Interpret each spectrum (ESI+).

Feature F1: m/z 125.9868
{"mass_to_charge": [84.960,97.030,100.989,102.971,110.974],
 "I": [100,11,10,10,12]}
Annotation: Reads as inorganic or metal-containing ion. Elutes at 5.1 min.

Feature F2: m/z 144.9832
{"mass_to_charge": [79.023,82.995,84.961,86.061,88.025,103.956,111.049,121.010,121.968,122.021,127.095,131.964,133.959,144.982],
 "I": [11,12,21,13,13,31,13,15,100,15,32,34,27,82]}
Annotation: Likely chromium adduct ion: CrC2H7NO3+. This scan alone may not settle the call. Elutes at 5.1 min.

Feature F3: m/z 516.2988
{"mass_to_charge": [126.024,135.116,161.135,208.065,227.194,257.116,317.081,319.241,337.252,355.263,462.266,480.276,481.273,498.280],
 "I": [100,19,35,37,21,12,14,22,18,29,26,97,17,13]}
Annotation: Composition C26H46NO7S+; not identified further. Elutes at 5.1 min.

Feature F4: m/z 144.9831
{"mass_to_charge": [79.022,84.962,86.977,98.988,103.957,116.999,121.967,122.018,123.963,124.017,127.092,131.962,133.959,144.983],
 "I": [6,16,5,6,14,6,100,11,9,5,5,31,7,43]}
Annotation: Likely chromium adduct ion: CrC2H7NO3+. Elutes at 5.2 min.

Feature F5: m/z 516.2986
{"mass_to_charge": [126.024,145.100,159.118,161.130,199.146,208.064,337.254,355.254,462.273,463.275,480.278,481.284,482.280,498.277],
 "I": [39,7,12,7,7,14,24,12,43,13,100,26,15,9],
 "assignment": ["","","","","","C7H14NO4S+","C24H33O+ (C2H13NO6S lost)","","","","C26H42NO5S+ (2 H2O lost)","","",""]}
Annotation: Composition C26H46NO7S+; not identified further. Likely class: Steroids and steroid derivatives. This scan alone may not settle the call. Elutes at 5.2 min.
Chance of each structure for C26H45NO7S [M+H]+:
taurohyocholic acid, CC(CCC(=O)NCCS(=O)(=O)O)C1CCC2C3C(O)C(O)C4CC(O)CCC4(C)C3CCC12C, p=9%
CC(CCC(=O)NCCS(=O)(=O)O)C1CCC2C3(O)CCC4CC(O)CCC4(C)C3CC(O)C12C, p=6%
other, p=85%

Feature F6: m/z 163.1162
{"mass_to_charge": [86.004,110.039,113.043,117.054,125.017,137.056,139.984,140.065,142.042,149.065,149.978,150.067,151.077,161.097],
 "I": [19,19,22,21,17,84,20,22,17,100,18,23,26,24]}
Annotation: No formula scored well. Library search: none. Elutes at 5.2 min.

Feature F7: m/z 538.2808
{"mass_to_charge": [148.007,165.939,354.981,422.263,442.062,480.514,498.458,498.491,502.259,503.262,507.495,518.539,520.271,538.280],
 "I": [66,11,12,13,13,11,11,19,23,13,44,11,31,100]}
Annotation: C26H45NNaO7S+; most likely C26H45NO7S as [M+Na]+. No structure assigned. Elutes at 5.2 min.

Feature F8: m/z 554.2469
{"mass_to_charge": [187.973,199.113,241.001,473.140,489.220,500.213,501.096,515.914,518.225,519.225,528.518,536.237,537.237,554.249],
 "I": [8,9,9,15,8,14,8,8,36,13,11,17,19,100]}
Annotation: Mass differences fit H2O to 536.237, 2 H2O to 518.225, 3 H2O to 500.213. No formula scored well. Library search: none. Elutes at 5.2 min.

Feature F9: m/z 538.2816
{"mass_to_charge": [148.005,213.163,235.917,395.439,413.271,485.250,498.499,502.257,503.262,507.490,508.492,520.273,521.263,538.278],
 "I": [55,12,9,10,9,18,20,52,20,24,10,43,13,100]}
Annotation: Composition C26H45NNaO7S+; not identified further. Elutes at 5.2 min.

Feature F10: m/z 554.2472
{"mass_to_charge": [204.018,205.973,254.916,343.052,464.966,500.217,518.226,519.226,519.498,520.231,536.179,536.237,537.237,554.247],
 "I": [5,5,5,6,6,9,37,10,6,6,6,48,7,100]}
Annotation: Mass differences fit H2O to 536.237, 2 H2O to 518.226, 3 H2O to 500.217. Candidate ion formulas, none certain: C27H37N3NaO8+ 0.29. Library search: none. Elutes at 5.2 min.

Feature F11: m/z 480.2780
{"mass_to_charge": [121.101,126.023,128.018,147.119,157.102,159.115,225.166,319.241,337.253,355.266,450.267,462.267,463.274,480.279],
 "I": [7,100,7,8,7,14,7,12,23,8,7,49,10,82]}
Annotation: Composition C26H42NO5S+; not identified further. May be an in-source fragment. Elutes at 5.3 min.

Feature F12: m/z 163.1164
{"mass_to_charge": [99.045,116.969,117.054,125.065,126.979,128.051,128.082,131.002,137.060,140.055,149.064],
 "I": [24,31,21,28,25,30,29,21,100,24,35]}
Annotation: No formula scored well. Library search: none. Elutes at 5.3 min.

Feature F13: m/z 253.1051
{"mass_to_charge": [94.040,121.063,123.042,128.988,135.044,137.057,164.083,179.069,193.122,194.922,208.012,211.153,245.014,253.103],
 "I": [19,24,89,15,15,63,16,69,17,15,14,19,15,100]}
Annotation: Mass differences fit C5H8O4 to 121.063. No formula scored well. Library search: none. Elutes at 5.3 min.

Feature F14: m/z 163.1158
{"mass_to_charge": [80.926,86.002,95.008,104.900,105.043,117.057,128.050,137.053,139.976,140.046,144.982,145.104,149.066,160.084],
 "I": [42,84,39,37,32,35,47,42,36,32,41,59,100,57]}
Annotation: Mass differences fit H2O to 145.104. No formula scored well. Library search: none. Elutes at 5.3 min.

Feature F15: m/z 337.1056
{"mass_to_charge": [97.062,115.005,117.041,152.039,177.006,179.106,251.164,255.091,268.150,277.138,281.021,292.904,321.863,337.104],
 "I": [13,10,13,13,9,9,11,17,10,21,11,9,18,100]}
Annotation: No formula scored well. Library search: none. Elutes at 5.5 min.

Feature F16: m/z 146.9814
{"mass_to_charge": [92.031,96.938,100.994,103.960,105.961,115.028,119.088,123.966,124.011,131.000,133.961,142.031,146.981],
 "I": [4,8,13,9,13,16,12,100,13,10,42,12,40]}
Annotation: Reads as inorganic or metal-containing ion. This scan alone may not settle the call. Elutes at 5.6 min.

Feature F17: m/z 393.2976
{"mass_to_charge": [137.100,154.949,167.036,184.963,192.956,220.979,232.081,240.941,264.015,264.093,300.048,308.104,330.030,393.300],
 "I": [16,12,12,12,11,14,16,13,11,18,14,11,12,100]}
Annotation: Tentative composition C22H42NaO4+. This ion alone may not settle the call. Some main peaks are unassigned, so the spectrum may be mixed. Elutes at 5.6 min.

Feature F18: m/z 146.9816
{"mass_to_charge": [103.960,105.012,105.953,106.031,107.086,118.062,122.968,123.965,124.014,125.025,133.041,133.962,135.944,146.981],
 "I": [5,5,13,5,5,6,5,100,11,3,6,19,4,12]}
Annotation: Reads as inorganic or metal-containing ion. Elutes at 5.6 min.

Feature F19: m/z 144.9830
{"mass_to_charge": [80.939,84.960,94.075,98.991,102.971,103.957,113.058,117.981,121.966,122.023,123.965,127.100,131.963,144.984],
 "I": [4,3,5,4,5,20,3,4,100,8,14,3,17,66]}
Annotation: Reads as inorganic or metal-containing ion. Elutes at 5.6 min.

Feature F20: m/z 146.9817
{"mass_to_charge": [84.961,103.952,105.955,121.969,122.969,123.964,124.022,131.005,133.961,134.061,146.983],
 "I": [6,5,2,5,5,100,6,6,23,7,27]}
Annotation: Reads as inorganic or metal-containing ion. Elutes at 5.6 min.

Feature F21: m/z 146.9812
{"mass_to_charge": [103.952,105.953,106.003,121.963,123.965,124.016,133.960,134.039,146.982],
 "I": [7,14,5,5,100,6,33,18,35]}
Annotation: Reads as inorganic or metal-containing ion. Elutes at 5.7 min.

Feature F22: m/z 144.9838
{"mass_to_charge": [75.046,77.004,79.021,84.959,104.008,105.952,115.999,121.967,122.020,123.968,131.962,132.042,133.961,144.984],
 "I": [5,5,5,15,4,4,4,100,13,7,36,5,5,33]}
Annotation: Likely chromium adduct ion: CrC2H7NO3+. Elutes at 5.7 min.

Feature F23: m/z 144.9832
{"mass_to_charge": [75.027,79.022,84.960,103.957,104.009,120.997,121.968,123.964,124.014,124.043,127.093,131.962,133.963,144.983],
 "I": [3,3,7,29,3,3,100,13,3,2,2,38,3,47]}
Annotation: Likely chromium adduct ion: CrC2H7NO3+. This scan alone may not settle the call. Elutes at 5.7 min.

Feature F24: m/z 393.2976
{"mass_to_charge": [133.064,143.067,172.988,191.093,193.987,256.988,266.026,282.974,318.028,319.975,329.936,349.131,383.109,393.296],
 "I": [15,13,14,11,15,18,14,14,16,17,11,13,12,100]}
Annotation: Tentative composition C22H42NaO4+. This ion alone may not settle the call. Some main peaks are unassigned, so the spectrum may be mixed. Elutes at 5.7 min.

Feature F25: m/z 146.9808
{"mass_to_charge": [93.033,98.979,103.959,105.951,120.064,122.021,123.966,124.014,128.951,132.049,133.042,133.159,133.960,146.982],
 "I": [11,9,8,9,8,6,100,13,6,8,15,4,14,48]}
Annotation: Reads as inorganic or metal-containing ion. This scan alone may not settle the call. Elutes at 5.7 min.

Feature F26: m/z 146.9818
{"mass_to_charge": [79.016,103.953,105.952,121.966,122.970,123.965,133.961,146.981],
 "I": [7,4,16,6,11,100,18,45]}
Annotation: Reads as inorganic or metal-containing ion. Elutes at 5.8 min.

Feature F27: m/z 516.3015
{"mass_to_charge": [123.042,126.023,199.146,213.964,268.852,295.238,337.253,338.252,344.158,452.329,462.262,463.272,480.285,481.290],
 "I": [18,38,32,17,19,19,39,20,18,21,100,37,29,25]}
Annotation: Composition C26H46NO7S+; not identified further. This scan alone may not settle the call. Elutes at 5.8 min.

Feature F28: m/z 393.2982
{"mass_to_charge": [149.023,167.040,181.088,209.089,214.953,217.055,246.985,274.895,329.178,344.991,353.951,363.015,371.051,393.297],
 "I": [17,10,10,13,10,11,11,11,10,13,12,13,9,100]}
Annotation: Tentative composition C22H42NaO4+. This ion alone may not settle the call. Elutes at 5.8 min.

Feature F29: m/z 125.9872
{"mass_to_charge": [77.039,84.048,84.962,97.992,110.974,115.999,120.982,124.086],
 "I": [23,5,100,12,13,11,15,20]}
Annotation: Reads as inorganic or metal-containing ion. Elutes at 5.8 min.

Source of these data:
Instrument: maXis 4G
Study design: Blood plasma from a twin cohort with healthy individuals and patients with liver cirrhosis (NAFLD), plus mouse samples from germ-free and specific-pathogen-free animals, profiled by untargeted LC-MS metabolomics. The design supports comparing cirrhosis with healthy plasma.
Run type: blank
Data set: Nobel twin study blood plasma
Tags: blood, serum, twins, NAFLD, Cirrhosis
